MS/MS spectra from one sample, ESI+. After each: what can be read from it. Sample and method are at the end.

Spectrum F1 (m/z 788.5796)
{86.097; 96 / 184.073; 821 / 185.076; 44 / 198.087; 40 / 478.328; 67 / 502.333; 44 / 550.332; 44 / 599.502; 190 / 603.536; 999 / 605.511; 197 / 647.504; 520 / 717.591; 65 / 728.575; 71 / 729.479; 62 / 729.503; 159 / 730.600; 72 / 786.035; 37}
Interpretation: Mass differences fit C3H9N to 729.503. By mass alone: 86.097 C5H12N+. Formula: undetermined. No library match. RT = 368 s

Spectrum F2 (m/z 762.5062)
{184.073; 654 (C5H15NO4P+) / 573.489; 209 (C37H65O4+) / 577.521; 224 (C37H69O4+) / 579.496; 133 (C36H67O5+) / 621.490; 999 (C41H65O4+) / 703.491; 112 / 704.583; 28 / 756.559; 45 / 760.104; 33}
Interpretation: Ion formula C43H73NO8P+; adduct and structure open. This scan alone may not settle the call. Confidence 0.93. RT = 347 s

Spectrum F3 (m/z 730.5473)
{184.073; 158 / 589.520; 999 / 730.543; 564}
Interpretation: Formula candidates: C40H76NO10+, score 0.16. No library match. RT = 405 s

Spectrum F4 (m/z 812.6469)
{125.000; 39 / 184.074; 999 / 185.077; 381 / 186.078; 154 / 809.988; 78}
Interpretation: Best ion formula, uncertain: C47H91NO7P+. This ion alone may not settle the call. Confidence 0.59. RT = 420 s

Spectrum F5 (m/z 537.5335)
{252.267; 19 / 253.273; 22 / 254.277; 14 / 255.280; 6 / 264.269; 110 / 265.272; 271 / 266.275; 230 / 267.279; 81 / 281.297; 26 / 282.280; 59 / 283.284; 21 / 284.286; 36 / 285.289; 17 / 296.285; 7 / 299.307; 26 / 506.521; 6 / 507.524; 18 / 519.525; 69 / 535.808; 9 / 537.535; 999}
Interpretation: Best ion formula, uncertain: C34H69N2O2+. RT = 431 s

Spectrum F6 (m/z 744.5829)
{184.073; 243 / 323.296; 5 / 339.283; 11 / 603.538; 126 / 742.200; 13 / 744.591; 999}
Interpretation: Formula candidates: C42H84NO5P2+, score 0.09. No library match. RT = 467 s

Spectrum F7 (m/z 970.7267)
{184.073; 106 (C5H15NO4P+) / 367.139; 7 / 769.660; 11 / 787.674; 185 / 910.628; 5 / 970.738; 999}
Interpretation: Best ion formula, uncertain: C58H101NO8P+. Confidence 0.64. RT = 471 s

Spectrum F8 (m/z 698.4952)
{119.086; 246 (C9H11+) / 413.325; 46 (C24H45O5+) / 547.399; 61 (C33H55O6+) / 557.491; 117 (C37H65O3+) / 561.381; 32 / 681.473; 999 (C42H65O7+ (NH3 lost)) / 698.501; 480 (C42H68NO7+ precursor)}
Interpretation: Best ion formula, uncertain: C42H68NO7+. Confidence 0.58. RT = 370 s.
Structure candidates for C42H64O7 [M+NH4]+, most likely first: CCCCCCCCCCCCCCCCCC(=O)OCC(O)C1OC(c2ccc(C)c(C)c2)OC2COC(c3ccc(C)c(C)c3)OC21: 0.14; something else: 0.86

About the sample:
Organism or sample type: Homo sapiens
Preparation in this study: Serum lipid extraction.
Run details: method: LC-QTOF positive mode; material: serum; clinical group: secondary progressive multiple sclerosis
Dataset: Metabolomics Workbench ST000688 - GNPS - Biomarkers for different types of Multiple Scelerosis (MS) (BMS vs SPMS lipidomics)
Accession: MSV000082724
